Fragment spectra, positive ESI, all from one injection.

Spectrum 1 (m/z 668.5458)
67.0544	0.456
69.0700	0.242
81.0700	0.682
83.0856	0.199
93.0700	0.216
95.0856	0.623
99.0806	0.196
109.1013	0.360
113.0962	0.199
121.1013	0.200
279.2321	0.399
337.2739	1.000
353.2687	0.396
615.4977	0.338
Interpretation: Best ion formula, uncertain: C39H74NO7+. tR 570 s.
Peaks: 67.0544: C5H7+; 69.0700: C5H9+; 81.0700: C6H9+; 83.0856: C6H11+; 93.0700: C7H9+; 95.0856: C7H11+; 99.0806: C6H11O+; 109.1013: C8H13+; 113.0962: C7H13O+; 279.2321: C18H31O2+; 337.2739: C21H37O3+; 353.2687: C21H37O4+; 615.4977: C39H67O5+ (2 H2O + NH3 lost)

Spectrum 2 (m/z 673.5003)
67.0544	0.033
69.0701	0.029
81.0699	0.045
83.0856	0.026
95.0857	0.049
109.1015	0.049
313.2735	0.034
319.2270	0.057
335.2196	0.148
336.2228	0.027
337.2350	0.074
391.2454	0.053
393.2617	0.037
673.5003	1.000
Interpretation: Best ion formula, uncertain: C39H70NaO7+. tR 578 s.
Peaks: 67.0544: C5H7+; 69.0701: C5H9+; 81.0699: C6H9+; 83.0856: C6H11+; 95.0857: C7H11+; 109.1015: C8H13+; 313.2735: C19H37O3+; 319.2270: C20H31O3+; 335.2196: C18H32NaO4+; 337.2350: C18H34NaO4+; 391.2454: C21H36NaO5+; 393.2617: C21H38NaO5+; 673.5003: C39H70NaO7+ precursor

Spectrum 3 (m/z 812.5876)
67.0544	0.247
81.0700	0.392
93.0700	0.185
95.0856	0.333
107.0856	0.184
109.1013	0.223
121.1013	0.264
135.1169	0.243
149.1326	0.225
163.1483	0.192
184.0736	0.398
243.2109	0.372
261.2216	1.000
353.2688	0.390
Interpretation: Fragments with one fitting formula: 163.1483 C12H19+, 149.1326 C11H17+, 135.1169 C10H15+, 109.1013 C8H13+, 107.0856 C8H11+, 95.0856 C7H11+, 93.0700 C7H9+, 81.0700 C6H9+, 67.0544 C5H7+. Formula: undetermined. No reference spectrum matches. tR 571 s.

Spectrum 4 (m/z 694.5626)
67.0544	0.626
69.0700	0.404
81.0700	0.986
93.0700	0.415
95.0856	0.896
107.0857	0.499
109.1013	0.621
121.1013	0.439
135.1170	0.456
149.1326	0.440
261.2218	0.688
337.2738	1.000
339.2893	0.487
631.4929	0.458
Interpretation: Formula candidates: C41H76NO7+ 0.86. The first would be C41H75NO7 as [M+H]+. If C41H76NO7+: assigned ions: 631.4929 C39H67O6+, 339.2893 C21H39O3+, 337.2738 C21H37O3+, 261.2218 C18H29O+, 149.1326 C11H17+, 135.1170 C10H15+, 109.1013 C8H13+, 107.0857 C8H11+, 95.0856 C7H11+, 93.0700 C7H9+, 81.0700 C6H9+, 69.0700 C5H9+, 67.0544 C5H7+. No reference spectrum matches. tR 570 s.

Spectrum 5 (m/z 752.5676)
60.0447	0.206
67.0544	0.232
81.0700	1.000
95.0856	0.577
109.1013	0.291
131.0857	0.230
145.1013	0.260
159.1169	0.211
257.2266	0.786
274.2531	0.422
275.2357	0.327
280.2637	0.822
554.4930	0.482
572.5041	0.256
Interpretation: Likely the lipid HexCer 37:4;O3 (C43H77NO9, [M+H]+). tR 582 s.
Peaks: 60.0447: C2H6NO+; 67.0544: C5H7+; 81.0700: C6H9+; 95.0856: C7H11+; 109.1013: C8H13+; 131.0857: C10H11+; 145.1013: C11H13+; 159.1169: C12H15+; 257.2266: C19H29+; 274.2531: C19H32N+; 280.2637: C18H34NO+; 554.4930: C37H64NO2+; 572.5041: C37H66NO3+

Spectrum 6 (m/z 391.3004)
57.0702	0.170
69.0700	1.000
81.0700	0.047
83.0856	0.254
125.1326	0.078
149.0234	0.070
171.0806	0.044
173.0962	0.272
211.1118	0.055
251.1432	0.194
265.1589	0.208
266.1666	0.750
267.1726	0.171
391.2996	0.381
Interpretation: Formula candidates: C28H39O+ 0.50. If C28H39O+: peaks explained: 265.1589 C19H21O+, 251.1432 C18H19O+, 211.1118 C15H15O+, 173.0962 C12H13O+, 171.0806 C12H11O+, 125.1326 C9H17+, 83.0856 C6H11+, 81.0700 C6H9+, 69.0700 C5H9+, 57.0702 C4H9+. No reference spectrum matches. tR 578 s.

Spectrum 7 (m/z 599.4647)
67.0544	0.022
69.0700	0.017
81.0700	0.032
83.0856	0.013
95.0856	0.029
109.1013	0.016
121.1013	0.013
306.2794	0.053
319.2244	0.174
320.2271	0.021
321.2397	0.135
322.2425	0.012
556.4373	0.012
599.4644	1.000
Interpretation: Best ion formula, uncertain: C36H64NaO5+. tR 572 s.
Peaks: 67.0544: C5H7+; 69.0700: C5H9+; 81.0700: C6H9+; 83.0856: C6H11+; 95.0856: C7H11+; 109.1013: C8H13+; 319.2244: C18H32NaO3+; 321.2397: C18H34NaO3+; 599.4644: C36H64NaO5+ precursor

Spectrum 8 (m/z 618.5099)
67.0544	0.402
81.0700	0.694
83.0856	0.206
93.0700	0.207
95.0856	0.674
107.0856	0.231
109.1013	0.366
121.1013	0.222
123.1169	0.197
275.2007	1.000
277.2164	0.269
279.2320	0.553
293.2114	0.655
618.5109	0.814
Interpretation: Best ion formula, uncertain: C38H68NO5+. Another ion of the same compound would help confirm this. tR 575 s.
Peaks: 67.0544: C5H7+; 81.0700: C6H9+; 83.0856: C6H11+; 93.0700: C7H9+; 95.0856: C7H11+; 107.0856: C8H11+; 109.1013: C8H13+; 123.1169: C9H15+; 275.2007: C18H27O2+; 277.2164: C18H29O2+; 279.2320: C18H31O2+; 293.2114: C18H29O3+; 618.5109: C38H68NO5+ precursor

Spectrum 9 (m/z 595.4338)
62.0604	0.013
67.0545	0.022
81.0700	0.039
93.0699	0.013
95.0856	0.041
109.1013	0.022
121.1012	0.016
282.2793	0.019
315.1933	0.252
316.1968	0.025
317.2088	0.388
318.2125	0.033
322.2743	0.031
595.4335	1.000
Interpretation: Best ion formula, uncertain: C36H60NaO5+. tR 576 s.
Peaks: 67.0545: C5H7+; 81.0700: C6H9+; 95.0856: C7H11+; 109.1013: C8H13+; 315.1933: C18H28NaO3+; 317.2088: C18H30NaO3+; 595.4335: C36H60NaO5+ precursor

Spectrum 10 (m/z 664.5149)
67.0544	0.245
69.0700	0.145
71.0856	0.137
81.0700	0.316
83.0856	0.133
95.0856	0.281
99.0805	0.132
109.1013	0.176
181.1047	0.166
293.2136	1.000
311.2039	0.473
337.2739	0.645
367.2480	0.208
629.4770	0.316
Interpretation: Best ion formula, uncertain: C39H70NO7+. This scan alone may not settle the call. tR 577 s.
Peaks: 67.0544: C5H7+; 69.0700: C5H9+; 71.0856: C5H11+; 81.0700: C6H9+; 83.0856: C6H11+; 95.0856: C7H11+; 99.0805: C6H11O+; 109.1013: C8H13+; 293.2136: C21H27N+•; 337.2739: C21H37O3+; 367.2480: C21H35O5+; 629.4770: C39H65O6+ (H2O + NH3 lost)

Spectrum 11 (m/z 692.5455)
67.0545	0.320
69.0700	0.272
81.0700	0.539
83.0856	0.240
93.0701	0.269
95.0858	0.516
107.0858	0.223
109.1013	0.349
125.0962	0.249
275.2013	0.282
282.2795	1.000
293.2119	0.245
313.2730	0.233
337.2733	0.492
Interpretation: Best ion formula, uncertain: C41H74NO7+. Another ion of the same compound would help confirm this. tR 583 s.
Peaks: 67.0545: C5H7+; 69.0700: C5H9+; 81.0700: C6H9+; 83.0856: C6H11+; 93.0701: C7H9+; 95.0858: C7H11+; 107.0858: C8H11+; 109.1013: C8H13+; 125.0962: C8H13O+; 275.2013: C18H27O2+; 282.2795: C18H36NO+; 293.2119: C18H29O3+; 313.2730: C19H37O3+; 337.2733: C21H37O3+

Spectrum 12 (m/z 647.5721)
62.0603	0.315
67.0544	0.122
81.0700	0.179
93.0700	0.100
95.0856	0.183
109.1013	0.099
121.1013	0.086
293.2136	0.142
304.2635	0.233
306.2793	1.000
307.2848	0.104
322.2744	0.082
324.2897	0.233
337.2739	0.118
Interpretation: Best ion formula, uncertain: C40H75N2O4+. Another ion of the same compound would help confirm this. tR 580 s.
Peaks: 62.0603: C2H8NO+; 67.0544: C5H7+; 81.0700: C6H9+; 93.0700: C7H9+; 95.0856: C7H11+; 109.1013: C8H13+; 293.2136: C21H27N+•; 304.2635: C20H34NO+; 306.2793: C20H36NO+; 322.2744: C20H36NO2+; 324.2897: C20H38NO2+; 337.2739: C21H37O3+

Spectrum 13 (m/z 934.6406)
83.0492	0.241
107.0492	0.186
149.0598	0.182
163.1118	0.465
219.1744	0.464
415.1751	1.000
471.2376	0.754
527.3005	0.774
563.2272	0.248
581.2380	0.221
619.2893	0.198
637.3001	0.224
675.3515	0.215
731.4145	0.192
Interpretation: [M+NH4]+ of C56H84O10, probably CC(C)(C)c1cc(CCC(=O)OCC(CO)(COC(=O)CCc2cc(C(C)(C)C)c(O)c(C(C)(C)C)c2)COC(=O)CCc2cc(C(C)(C)C)c(O)c(C(C)(C)C)c2)cc(C(C)(C)C)c1O. tR 576 s.
Peaks: 83.0492: C5H7O+; 107.0492: C7H7O+ hydroxybenzyl; 149.0598: C9H9O2+; 163.1118: C11H15O+; 219.1744: C15H23O+ (piece *Cc1cc(C(C)(C)C)c(O)c(C(C)(C)C)c1); 415.1751: C23H27O7+; 471.2376: C27H35O7+; 527.3005: C31H43O7+; 581.2380: C32H37O10+; 637.3001: C36H45O10+
Possible structures for C56H84O10 [M+NH4]+ (probability): 75% CC(C)(C)c1cc(CCC(=O)OCC(CO)(COC(=O)CCc2cc(C(C)(C)C)c(O)c(C(C)(C)C)c2)COC(=O)CCc2cc(C(C)(C)C)c(O)c(C(C)(C)C)c2)cc(C(C)(C)C)c1O; 25% something else

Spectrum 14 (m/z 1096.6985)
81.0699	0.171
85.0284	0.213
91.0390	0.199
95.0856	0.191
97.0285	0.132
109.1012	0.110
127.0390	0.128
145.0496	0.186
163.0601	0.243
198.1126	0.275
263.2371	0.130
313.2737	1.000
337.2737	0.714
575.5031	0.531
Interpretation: Fragments with one fitting formula: 163.0601 C6H11O5+, 145.0496 C6H9O4+, 127.0390 C6H7O3+, 109.1012 C8H13+, 97.0285 C5H5O2+, 95.0856 C7H11+, 91.0390 C3H7O3+, 85.0284 C4H5O2+, 81.0699 C6H9+. Often a marker: 163.0601 (hexose oxonium); isomers are possible. Formula: undetermined. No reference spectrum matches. tR 580 s.

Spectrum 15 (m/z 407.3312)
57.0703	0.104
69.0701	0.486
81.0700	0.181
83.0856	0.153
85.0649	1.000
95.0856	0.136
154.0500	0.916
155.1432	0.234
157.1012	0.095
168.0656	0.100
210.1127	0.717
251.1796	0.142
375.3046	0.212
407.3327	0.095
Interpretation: Best ion formula, uncertain: C29H43O+. This scan alone may not settle the call. tR 568 s.
Peaks: 57.0703: C4H9+; 69.0701: C5H9+; 81.0700: C6H9+; 83.0856: C6H11+; 85.0649: C5H9O+; 95.0856: C7H11+; 155.1432: C10H19O+; 157.1012: C12H13+; 251.1796: C19H23+; 375.3046: C28H39+ (CH4O lost); 407.3327: C29H43O+ precursor

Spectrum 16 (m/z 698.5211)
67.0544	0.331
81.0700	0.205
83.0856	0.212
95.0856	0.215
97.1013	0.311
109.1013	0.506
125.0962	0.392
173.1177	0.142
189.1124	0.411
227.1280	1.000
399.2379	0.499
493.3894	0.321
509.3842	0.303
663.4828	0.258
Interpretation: Best ion formula, uncertain: C39H72NO9+. tR 570 s.
Peaks: 67.0544: C5H7+; 81.0700: C6H9+; 83.0856: C6H11+; 95.0856: C7H11+; 97.1013: C7H13+; 109.1013: C8H13+; 125.0962: C8H13O+; 173.1177: C9H17O3+; 189.1124: C9H17O4+; 227.1280: C12H19O4+; 399.2379: C21H35O7+; 493.3894: C30H53O5+; 509.3842: C30H53O6+; 663.4828: C39H67O8+ (H2O + NH3 lost)

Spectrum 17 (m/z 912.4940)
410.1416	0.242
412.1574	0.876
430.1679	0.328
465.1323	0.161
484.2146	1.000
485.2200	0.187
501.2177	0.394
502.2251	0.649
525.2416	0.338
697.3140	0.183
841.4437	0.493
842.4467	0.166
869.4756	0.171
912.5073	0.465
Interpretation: Formula: undetermined. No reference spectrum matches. tR 574 s.

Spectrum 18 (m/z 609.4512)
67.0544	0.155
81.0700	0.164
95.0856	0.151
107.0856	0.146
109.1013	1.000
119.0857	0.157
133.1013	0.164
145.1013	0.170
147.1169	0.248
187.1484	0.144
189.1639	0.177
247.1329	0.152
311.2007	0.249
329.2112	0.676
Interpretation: Formula candidates: C39H61O5+ 0.84. The first would be C39H60O5 as [M+H]+. If C39H61O5+: fragment formulas: 329.2112 C21H29O3+, 311.2007 C21H27O2+, 247.1329 C15H19O3+, 189.1639 C14H21+, 187.1484 C14H19+, 147.1169 C11H15+, 145.1013 C11H13+, 133.1013 C10H13+, 119.0857 C9H11+, 109.1013 C8H13+, 107.0856 C8H11+, 95.0856 C7H11+, 81.0700 C6H9+, 67.0544 C5H7+. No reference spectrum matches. tR 577 s.

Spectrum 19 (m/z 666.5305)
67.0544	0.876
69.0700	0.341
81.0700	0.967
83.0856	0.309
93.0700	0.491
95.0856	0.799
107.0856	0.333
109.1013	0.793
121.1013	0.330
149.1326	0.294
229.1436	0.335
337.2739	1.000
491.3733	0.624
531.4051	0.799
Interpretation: Best ion formula, uncertain: C39H72NO7+. Another ion of the same compound would help confirm this. tR 573 s.
Peaks: 67.0544: C5H7+; 69.0700: C5H9+; 81.0700: C6H9+; 83.0856: C6H11+; 93.0700: C7H9+; 95.0856: C7H11+; 107.0856: C8H11+; 109.1013: C8H13+; 149.1326: C11H17+; 229.1436: C12H21O4+; 337.2739: C21H37O3+; 491.3733: C30H51O5+

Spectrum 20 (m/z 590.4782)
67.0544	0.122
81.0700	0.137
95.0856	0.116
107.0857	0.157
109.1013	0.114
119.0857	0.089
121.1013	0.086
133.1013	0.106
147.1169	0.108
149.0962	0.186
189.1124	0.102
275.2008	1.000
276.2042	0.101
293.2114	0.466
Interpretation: Ion C36H64NO5+, likely [M+NH4]+ of C36H60O5; structure open. This scan alone may not settle the call. tR 574 s.
Peaks: 67.0544: C5H7+; 81.0700: C6H9+; 95.0856: C7H11+; 107.0857: C8H11+; 109.1013: C8H13+; 119.0857: C9H11+; 133.1013: C10H13+; 147.1169: C11H15+; 149.0962: C10H13O+; 189.1124: C9H17O4+; 275.2008: C18H27O2+; 293.2114: C18H29O3+

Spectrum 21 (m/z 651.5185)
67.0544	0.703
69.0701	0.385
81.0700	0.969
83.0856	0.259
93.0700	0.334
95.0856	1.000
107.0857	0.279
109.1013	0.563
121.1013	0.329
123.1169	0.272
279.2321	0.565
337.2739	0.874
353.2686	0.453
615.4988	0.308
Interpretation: Best ion formula, uncertain: C39H71O7+. tR 573 s.
Peaks: 67.0544: C5H7+; 69.0701: C5H9+; 81.0700: C6H9+; 83.0856: C6H11+; 93.0700: C7H9+; 95.0856: C7H11+; 107.0857: C8H11+; 109.1013: C8H13+; 123.1169: C9H15+; 279.2321: C18H31O2+; 337.2739: C21H37O3+; 353.2686: C21H37O4+; 615.4988: C39H67O5+ (2 H2O lost)

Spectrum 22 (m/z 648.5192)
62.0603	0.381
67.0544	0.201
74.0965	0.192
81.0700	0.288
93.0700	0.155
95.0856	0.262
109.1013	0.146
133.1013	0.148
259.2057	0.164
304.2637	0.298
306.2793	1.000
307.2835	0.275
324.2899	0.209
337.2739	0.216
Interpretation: Best ion formula, uncertain: C39H70NO6+. tR 581 s.
Peaks: 67.0544: C5H7+; 81.0700: C6H9+; 93.0700: C7H9+; 95.0856: C7H11+; 109.1013: C8H13+; 133.1013: C10H13+; 259.2057: C18H27O+; 304.2637: C20H34NO+; 306.2793: C20H36NO+; 324.2899: C20H38NO2+; 337.2739: C21H37O3+

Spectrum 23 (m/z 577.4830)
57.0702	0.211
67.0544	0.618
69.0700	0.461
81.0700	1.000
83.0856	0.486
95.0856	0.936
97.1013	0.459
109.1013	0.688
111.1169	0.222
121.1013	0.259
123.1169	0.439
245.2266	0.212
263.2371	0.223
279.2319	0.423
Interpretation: Best ion formula, uncertain: C36H65O5+. This scan alone may not settle the call. tR 574 s.
Peaks: 57.0702: C4H9+; 67.0544: C5H7+; 69.0700: C5H9+; 81.0700: C6H9+; 83.0856: C6H11+; 95.0856: C7H11+; 97.1013: C7H13+; 109.1013: C8H13+; 111.1169: C8H15+; 123.1169: C9H15+; 245.2266: C18H29+; 263.2371: C18H31O+; 279.2319: C18H31O2+

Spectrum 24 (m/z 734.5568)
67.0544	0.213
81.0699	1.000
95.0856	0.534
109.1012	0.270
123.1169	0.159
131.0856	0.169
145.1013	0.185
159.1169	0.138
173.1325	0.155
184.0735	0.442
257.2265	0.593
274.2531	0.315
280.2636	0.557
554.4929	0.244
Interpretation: Neutral losses: C6H12O6 to 554.4929. Formula candidates: C43H76NO8+ 0.89. The first would be C43H75NO8 as [M+H]+. If C43H76NO8+: peaks explained: 554.4929 C37H64NO2+, 280.2636 C18H34NO+, 274.2531 C19H32N+, 257.2265 C19H29+, 173.1325 C13H17+, 159.1169 C12H15+, 145.1013 C11H13+, 131.0856 C10H11+, 123.1169 C9H15+, 109.1012 C8H13+, 95.0856 C7H11+, 81.0699 C6H9+, 67.0544 C5H7+. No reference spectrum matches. tR 581 s.

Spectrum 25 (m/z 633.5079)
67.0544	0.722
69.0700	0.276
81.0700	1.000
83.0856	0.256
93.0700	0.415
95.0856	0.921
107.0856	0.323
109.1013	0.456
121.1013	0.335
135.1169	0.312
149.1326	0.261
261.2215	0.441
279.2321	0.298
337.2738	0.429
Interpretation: Best ion formula, uncertain: C39H69O6+. tR 570 s.
Peaks: 67.0544: C5H7+; 69.0700: C5H9+; 81.0700: C6H9+; 83.0856: C6H11+; 93.0700: C7H9+; 95.0856: C7H11+; 107.0856: C8H11+; 109.1013: C8H13+; 135.1169: C10H15+; 149.1326: C11H17+; 261.2215: C18H29O+; 279.2321: C18H31O2+; 337.2738: C21H37O3+

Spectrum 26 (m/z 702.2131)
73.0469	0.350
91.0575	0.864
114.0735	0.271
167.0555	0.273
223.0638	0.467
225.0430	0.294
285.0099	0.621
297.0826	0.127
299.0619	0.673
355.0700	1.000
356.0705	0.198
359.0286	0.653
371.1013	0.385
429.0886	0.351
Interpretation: Likely siloxane background ion. tR 572 s.

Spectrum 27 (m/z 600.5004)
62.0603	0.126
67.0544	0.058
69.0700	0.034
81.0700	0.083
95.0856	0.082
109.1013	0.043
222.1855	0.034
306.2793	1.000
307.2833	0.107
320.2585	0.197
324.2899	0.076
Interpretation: Fragments with one fitting formula: 95.0856 C7H11+, 81.0700 C6H9+, 67.0544 C5H7+, 62.0603 C2H8NO+. Formula candidates: C38H66NO4+ 0.30. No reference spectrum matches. tR 585 s.

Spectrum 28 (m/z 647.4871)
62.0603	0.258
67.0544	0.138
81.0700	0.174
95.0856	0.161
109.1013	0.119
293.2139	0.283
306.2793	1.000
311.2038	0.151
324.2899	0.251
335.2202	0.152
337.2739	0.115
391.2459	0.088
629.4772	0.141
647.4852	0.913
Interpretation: Neutral losses: H2O to 629.4772. Fragments with one fitting formula: 109.1013 C8H13+, 95.0856 C7H11+, 81.0700 C6H9+, 67.0544 C5H7+, 62.0603 C2H8NO+. Formula: undetermined. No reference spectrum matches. tR 578 s.

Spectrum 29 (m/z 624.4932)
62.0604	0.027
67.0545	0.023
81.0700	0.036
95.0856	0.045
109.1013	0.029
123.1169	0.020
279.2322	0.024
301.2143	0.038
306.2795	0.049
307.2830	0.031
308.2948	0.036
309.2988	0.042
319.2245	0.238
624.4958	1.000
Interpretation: Fragments with one fitting formula: 123.1169 C9H15+, 109.1013 C8H13+, 95.0856 C7H11+, 81.0700 C6H9+, 67.0545 C5H7+, 62.0604 C2H8NO+. Formula: undetermined. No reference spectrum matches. tR 577 s.

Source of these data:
Organism: Alternaria
Mass spectrometer: Q Exactive
Run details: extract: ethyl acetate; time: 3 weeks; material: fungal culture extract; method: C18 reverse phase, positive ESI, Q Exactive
Dataset: Chemical and Genetic Fungal Diversity
